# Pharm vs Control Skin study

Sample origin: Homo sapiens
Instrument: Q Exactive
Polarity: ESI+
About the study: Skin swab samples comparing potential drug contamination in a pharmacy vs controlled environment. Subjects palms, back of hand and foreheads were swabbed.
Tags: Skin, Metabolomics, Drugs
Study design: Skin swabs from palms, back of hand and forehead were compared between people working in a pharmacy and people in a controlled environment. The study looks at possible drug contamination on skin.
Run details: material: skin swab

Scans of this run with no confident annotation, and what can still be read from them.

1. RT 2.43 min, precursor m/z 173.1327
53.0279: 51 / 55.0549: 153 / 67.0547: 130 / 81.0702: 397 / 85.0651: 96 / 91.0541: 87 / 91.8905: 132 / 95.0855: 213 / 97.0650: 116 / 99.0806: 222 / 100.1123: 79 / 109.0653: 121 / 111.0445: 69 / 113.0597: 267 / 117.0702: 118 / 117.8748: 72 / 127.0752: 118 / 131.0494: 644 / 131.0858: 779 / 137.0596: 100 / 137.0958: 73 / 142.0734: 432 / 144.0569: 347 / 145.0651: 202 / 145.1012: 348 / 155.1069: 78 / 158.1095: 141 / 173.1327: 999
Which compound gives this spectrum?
Composition C13H17+; not identified further. A better scan would help confirm this.

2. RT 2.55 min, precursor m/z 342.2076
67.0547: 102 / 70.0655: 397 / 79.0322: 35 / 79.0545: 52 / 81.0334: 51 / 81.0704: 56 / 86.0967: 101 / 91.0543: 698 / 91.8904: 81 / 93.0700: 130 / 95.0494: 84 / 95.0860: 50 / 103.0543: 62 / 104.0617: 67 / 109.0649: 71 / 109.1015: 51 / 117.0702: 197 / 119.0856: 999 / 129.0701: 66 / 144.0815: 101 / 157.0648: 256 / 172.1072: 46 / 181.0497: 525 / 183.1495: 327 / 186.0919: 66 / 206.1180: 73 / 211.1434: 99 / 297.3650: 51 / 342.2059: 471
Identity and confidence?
By mass alone: 129.0701 C10H9+, 119.0856 C9H11+, 117.0702 C9H9+, 109.1015 C8H13+, 109.0649 C7H9O+, 103.0543 C8H7+, 95.0494 C6H7O+, 93.0700 C7H9+, 91.0543 C7H7+, 86.0967 C5H12N+, 81.0704 C6H9+, 81.0334 C5H5O+, 79.0545 C6H7+, 70.0655 C4H8N+, 67.0547 C5H7+.

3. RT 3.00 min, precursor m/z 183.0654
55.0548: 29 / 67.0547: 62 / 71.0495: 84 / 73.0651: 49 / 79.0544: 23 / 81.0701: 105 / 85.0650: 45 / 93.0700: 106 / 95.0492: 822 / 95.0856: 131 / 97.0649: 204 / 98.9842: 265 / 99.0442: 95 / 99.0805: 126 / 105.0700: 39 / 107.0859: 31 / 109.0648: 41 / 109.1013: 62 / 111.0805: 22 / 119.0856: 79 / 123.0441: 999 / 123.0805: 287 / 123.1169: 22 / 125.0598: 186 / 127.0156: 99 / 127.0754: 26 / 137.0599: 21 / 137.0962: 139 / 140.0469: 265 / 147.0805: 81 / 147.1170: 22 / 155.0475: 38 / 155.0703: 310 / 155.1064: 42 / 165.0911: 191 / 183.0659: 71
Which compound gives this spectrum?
Tentatively Syringaldehyde, COc1cc(C=O)cc(OC)c1O or a related isomer (C9H10O4, [M+H]+). Likely class: Phenols. (p = 0.52).
Structure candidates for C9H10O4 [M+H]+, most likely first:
0.18 Syringaldehyde, COc1cc(C=O)cc(OC)c1O
0.82 none of these
Peaks:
67.0547 = C5H7+
71.0495 = C4H7O+
81.0701 = C6H9+
85.0650 = C5H9O+ loss of C4H2O3
93.0700 = C7H9+ loss of C2H2O4
95.0492 = C6H7O+ loss of C3H4O3
95.0856 = C7H11+ loss of C2O4
97.0649 = C6H9O+ loss of C3H2O3
99.0442 = C5H7O2+ loss of C4H4O2
99.0805 = C6H11O+ loss of C3O3
109.0648 = C7H9O+ loss of C2H2O3
123.0441 = C7H7O2+ loss of C2H4O2
125.0598 = C7H9O2+ loss of C2H2O2
140.0469 = C7H8O3+•
155.0703 = C8H11O3+ loss of CO
183.0659 = C9H11O4+ (precursor)

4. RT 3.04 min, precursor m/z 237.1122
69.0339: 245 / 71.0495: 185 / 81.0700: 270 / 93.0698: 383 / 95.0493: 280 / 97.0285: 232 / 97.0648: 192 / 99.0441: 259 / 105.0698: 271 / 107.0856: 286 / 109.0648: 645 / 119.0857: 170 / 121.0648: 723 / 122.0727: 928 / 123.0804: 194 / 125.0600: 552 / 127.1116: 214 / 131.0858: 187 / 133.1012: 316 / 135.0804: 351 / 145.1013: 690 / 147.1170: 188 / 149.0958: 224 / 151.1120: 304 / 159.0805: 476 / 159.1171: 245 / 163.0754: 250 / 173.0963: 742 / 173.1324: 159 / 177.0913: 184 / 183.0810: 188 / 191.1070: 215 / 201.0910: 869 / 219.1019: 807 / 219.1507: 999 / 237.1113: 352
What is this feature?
Composition C13H17O4+; not identified further. (p = 1.00).
Peaks:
69.0339 = C4H5O+
71.0495 = C4H7O+
81.0700 = C6H9+
93.0698 = C7H9+
95.0493 = C6H7O+
97.0285 = C5H5O2+
97.0648 = C6H9O+
99.0441 = C5H7O2+
105.0698 = C8H9+
107.0856 = C8H11+
109.0648 = C7H9O+
119.0857 = C9H11+
121.0648 = C8H9O+
122.0727 = C8H10O+•
123.0804 = C8H11O+
125.0600 = C7H9O2+
131.0858 = C10H11+
133.1012 = C10H13+
135.0804 = C9H11O+
145.1013 = C11H13+ loss of C2H4O4
147.1170 = C11H15+ loss of C2H2O4
149.0958 = C10H13O+ loss of C3H4O3
151.1120 = C10H15O+ loss of C3H2O3
159.0805 = C11H11O+ loss of C2H6O3
159.1171 = C12H15+ loss of CH2O4
163.0754 = C10H11O2+ loss of C3H6O2
173.0963 = C12H13O+ loss of CH2O2 + H2O
177.0913 = C11H13O2+ loss of C2H4O2
183.0810 = C13H11O+ loss of 3 H2O
191.1070 = C12H15O2+ loss of CH2O2
201.0910 = C13H13O2+ loss of 2 H2O
219.1019 = C13H15O3+ loss of H2O
237.1113 = C13H17O4+ (precursor)

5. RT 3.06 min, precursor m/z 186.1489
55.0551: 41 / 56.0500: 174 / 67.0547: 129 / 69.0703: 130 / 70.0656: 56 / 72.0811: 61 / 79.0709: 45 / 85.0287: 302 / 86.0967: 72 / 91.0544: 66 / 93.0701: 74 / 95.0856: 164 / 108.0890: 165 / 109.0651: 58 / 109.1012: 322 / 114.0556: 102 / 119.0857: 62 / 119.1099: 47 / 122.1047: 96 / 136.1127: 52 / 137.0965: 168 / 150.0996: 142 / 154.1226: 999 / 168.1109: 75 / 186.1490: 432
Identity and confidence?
Likely formula C10H19NO2 ([M+H]+, ion C10H20NO2+). (p = 0.87).
Structure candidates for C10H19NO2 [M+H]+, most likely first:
0.50 methyl 2-[1-(aminomethyl)cyclohexyl]acetate, COC(=O)CC1(CN)CCCCC1
0.50 none of these
Peaks:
55.0551 = C4H7+
56.0500 = C3H6N+
67.0547 = C5H7+
69.0703 = C5H9+
70.0656 = C4H8N+
72.0811 = C4H10N+
85.0287 = C4H5O2+
86.0967 = C5H12N+
91.0544 = C7H7+ loss of C3H13NO2
93.0701 = C7H9+ loss of C3H11NO2
95.0856 = C7H11+ loss of C3H9NO2
109.0651 = C7H9O+ loss of C3H11NO
109.1012 = C8H13+ loss of C2H7NO2
114.0556 = C5H8NO2+ loss of C5H12
119.0857 = C9H11+ loss of CH9NO2
136.1127 = C9H14N+ loss of CH6O2
137.0965 = C9H13O+ loss of CH7NO
154.1226 = C9H16NO+ loss of CH4O
186.1490 = C10H20NO2+ (precursor)

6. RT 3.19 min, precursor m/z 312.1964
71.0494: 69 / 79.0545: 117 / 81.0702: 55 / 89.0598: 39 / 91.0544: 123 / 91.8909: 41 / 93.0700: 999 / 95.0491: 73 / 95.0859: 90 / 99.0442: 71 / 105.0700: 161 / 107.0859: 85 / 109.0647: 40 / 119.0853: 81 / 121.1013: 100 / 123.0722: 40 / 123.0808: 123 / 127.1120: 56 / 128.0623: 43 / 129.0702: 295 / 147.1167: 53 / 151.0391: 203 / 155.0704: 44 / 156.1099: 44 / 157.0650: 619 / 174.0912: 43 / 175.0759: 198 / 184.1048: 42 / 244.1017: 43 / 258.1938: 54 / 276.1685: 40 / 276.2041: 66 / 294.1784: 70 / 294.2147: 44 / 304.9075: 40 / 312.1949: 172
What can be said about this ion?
Tentative composition C20H26NO2+. (p = 0.66).
Peaks:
71.0494 = C4H7O+
79.0545 = C6H7+
81.0702 = C6H9+
91.0544 = C7H7+
93.0700 = C7H9+
95.0491 = C6H7O+
95.0859 = C7H11+
99.0442 = C5H7O2+
105.0700 = C8H9+
107.0859 = C8H11+
119.0853 = C9H11+
121.1013 = C9H13+
123.0808 = C8H11O+
127.1120 = C8H15O+
129.0702 = C10H9+
147.1167 = C11H15+
157.0650 = C11H9O+
174.0912 = C11H12NO+
175.0759 = C11H11O2+
312.1949 = C20H26NO2+ (precursor)

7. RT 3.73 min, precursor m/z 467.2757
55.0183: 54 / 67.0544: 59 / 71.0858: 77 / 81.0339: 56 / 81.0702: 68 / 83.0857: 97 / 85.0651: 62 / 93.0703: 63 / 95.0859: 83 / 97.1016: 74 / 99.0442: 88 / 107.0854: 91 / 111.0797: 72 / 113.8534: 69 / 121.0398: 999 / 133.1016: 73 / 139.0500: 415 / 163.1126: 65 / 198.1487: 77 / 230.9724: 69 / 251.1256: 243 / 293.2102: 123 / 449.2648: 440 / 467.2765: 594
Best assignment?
Neutral losses: H2O to 449.2648. By mass alone: 139.0500 C6H7N2O2+, 133.1016 C10H13+, 107.0854 C8H11+, 99.0442 C5H7O2+, 97.1016 C7H13+, 95.0859 C7H11+, 93.0703 C7H9+, 85.0651 C5H9O+, 83.0857 C6H11+, 81.0702 C6H9+, 81.0339 C5H5O+, 71.0858 C5H11+, 67.0544 C5H7+, 55.0183 C3H3O+.

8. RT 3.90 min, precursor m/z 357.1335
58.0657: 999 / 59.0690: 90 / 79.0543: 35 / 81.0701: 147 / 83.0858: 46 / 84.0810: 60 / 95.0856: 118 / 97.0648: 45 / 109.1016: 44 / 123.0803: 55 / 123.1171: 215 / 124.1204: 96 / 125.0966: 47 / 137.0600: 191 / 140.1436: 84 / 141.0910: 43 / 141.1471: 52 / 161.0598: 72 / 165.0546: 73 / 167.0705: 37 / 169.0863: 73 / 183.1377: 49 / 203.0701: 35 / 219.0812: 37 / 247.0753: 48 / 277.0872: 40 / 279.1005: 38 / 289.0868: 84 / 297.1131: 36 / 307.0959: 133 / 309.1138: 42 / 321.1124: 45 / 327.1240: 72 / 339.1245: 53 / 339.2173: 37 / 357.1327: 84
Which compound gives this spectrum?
Composition C20H21O6+; not identified further. A better scan would help confirm this.

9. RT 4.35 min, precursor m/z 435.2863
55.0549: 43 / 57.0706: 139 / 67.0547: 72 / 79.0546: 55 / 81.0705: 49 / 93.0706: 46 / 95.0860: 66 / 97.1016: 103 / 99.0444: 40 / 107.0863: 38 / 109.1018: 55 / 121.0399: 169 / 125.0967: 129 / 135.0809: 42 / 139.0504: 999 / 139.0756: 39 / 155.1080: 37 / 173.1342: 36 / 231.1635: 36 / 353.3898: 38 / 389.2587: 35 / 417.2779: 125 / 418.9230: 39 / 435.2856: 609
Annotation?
Likely formula C24H38N2O5 ([M+H]+, ion C24H39N2O5+). (p = 0.87).
Peaks:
55.0549 = C4H7+
57.0706 = C4H9+
67.0547 = C5H7+
79.0546 = C6H7+
81.0705 = C6H9+
93.0706 = C7H9+
95.0860 = C7H11+
97.1016 = C7H13+
99.0444 = C5H7O2+
109.1018 = C8H13+
121.0399 = C6H5N2O+
125.0967 = C8H13O+
135.0809 = C9H11O+
139.0504 = C6H7N2O2+
435.2856 = C24H39N2O5+ (precursor)

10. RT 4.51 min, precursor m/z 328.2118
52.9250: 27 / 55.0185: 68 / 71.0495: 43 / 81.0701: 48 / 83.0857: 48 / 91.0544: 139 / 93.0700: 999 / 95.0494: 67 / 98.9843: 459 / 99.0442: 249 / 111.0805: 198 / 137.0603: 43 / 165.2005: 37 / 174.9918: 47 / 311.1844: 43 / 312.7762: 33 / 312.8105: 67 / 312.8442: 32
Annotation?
Likely formula C17H26O5 ([M+NH4]+, ion C17H30NO5+). (p = 0.85).
Peaks:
55.0185 = C3H3O+
71.0495 = C4H7O+
81.0701 = C6H9+
83.0857 = C6H11+
91.0544 = C7H7+
93.0700 = C7H9+
95.0494 = C6H7O+
99.0442 = C5H7O2+
111.0805 = C7H11O+
137.0603 = C8H9O2+

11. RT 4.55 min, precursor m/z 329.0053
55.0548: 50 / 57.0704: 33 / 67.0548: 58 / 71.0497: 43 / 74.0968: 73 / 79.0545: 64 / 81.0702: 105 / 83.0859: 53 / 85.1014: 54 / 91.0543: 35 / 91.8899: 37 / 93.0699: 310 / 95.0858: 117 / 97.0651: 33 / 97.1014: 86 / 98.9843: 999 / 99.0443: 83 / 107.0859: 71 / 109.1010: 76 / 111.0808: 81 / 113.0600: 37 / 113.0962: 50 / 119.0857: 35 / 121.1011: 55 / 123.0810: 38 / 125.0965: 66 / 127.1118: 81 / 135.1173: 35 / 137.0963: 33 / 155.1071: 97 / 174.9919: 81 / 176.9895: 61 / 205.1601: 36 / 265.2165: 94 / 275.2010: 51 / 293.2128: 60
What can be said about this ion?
By mass alone: 127.1118 C8H15O+, 125.0965 C8H13O+, 121.1011 C9H13+, 113.0962 C7H13O+, 111.0808 C7H11O+, 109.1010 C8H13+, 107.0859 C8H11+, 99.0443 C5H7O2+, 97.1014 C7H13+, 95.0858 C7H11+, 93.0699 C7H9+, 85.1014 C6H13+, 83.0859 C6H11+, 81.0702 C6H9+, 79.0545 C6H7+, 74.0968 C4H12N+, 67.0548 C5H7+.

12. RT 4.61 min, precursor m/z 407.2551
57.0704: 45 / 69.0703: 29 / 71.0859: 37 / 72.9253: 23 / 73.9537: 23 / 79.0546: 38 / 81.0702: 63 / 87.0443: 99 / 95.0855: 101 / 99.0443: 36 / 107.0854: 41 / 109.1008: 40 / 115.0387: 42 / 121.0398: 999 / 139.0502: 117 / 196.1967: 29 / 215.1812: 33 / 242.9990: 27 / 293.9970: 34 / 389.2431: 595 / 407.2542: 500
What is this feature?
Tentative composition C22H35N2O5+. A better scan would help confirm this. (p = 0.70).
Structure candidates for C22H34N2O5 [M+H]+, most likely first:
0.11 O=C(O)CCCCCCCCCCCCCCC(=O)Nc1ncccc1C(=O)O (in silico)
0.89 none of these
Peaks:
57.0704 = C4H9+
81.0702 = C6H9+
87.0443 = C4H7O2+
95.0855 = C7H11+
107.0854 = C8H11+
109.1008 = C8H13+
115.0387 = C5H7O3+
121.0398 = C6H5N2O+
139.0502 = C6H7N2O2+
389.2431 = C22H33N2O4+ loss of H2O
407.2542 = C22H35N2O5+ (precursor)

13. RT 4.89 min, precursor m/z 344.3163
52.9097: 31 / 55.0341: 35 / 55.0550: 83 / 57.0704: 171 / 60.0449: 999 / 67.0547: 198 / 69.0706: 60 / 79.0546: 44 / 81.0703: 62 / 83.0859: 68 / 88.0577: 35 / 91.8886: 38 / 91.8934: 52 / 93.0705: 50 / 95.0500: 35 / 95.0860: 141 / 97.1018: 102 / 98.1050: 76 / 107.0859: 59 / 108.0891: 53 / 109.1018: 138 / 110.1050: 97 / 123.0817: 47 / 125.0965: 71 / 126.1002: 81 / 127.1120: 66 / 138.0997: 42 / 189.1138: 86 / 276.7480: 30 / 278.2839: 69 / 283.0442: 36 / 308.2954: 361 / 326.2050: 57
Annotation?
Tentatively the lipid Cer 20:0;O2 (C20H41NO3, [M+H]+). (p = 0.56).
Peaks:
55.0550 = C4H7+
57.0704 = C4H9+
60.0449 = C2H6NO+
67.0547 = C5H7+
69.0706 = C5H9+
79.0546 = C6H7+
81.0703 = C6H9+
83.0859 = C6H11+
93.0705 = C7H9+
95.0860 = C7H11+
97.1018 = C7H13+
107.0859 = C8H11+
109.1018 = C8H13+
125.0965 = C8H13O+
127.1120 = C8H15O+
278.2839 = C19H36N+ loss of CH6O3
308.2954 = C20H38NO+ loss of 2 H2O

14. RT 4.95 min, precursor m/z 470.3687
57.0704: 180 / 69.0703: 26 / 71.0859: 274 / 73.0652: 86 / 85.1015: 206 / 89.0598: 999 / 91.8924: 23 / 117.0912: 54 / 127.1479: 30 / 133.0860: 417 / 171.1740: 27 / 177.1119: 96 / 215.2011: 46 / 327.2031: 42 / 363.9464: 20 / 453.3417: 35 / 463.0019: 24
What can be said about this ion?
Tentatively CCCCCCCCCOCCOCCOCCOCCOCCOCCOCCO or a related isomer (C23H48O8, [M+NH4]+). Likely class: Organooxygen compounds. (p = 0.52).
Structure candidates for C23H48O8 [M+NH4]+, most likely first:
0.41 CCCCCCCCCOCCOCCOCCOCCOCCOCCOCCO
0.03 CCC(C)CCCCCOCCOCCOCCOCCOCCOCCOCCO (in silico)
0.03 CC(C)CCCCCCOCCOCCOCCOCCOCCOCCOCCO (in silico)
0.53 none of these
Peaks:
57.0704 = C4H9+
71.0859 = C5H11+
73.0652 = C4H9O+
85.1015 = C6H13+
89.0598 = C4H9O2+
117.0912 = C6H13O2+
133.0860 = C6H13O3+
177.1119 = C8H17O4+
215.2011 = C13H27O2+

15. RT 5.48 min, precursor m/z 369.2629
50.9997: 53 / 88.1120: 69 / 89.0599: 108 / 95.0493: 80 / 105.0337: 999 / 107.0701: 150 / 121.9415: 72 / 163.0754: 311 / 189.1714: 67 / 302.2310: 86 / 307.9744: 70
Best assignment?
Candidate ion formulas, none certain: C21H37O5+ 0.13. By mass alone: 107.0701 C4H11O3+, 95.0493 C6H7O+, 89.0599 C4H9O2+, 88.1120 C5H14N+.

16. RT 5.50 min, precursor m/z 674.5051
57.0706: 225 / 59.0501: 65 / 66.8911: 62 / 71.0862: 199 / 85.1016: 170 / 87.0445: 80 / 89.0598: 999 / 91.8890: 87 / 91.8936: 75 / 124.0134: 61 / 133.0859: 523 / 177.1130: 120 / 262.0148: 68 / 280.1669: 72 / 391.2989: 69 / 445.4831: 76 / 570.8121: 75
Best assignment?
Tentatively CCCCCCCCCCCOCCOCCOCCOCCOCCOCCOCCOCCOCCOCCOCCO or a related isomer (C33H68O12, [M+NH4]+). Likely class: Organooxygen compounds. (p = 0.63).
Structure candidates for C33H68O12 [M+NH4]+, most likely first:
0.63 CCCCCCCCCCCOCCOCCOCCOCCOCCOCCOCCOCCOCCOCCOCCO
0.37 none of these
Peaks:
57.0706 = C4H9+
59.0501 = C3H7O+
71.0862 = C5H11+
85.1016 = C6H13+
87.0445 = C4H7O2+
89.0598 = C4H9O2+
133.0859 = C6H13O3+
177.1130 = C8H17O4+
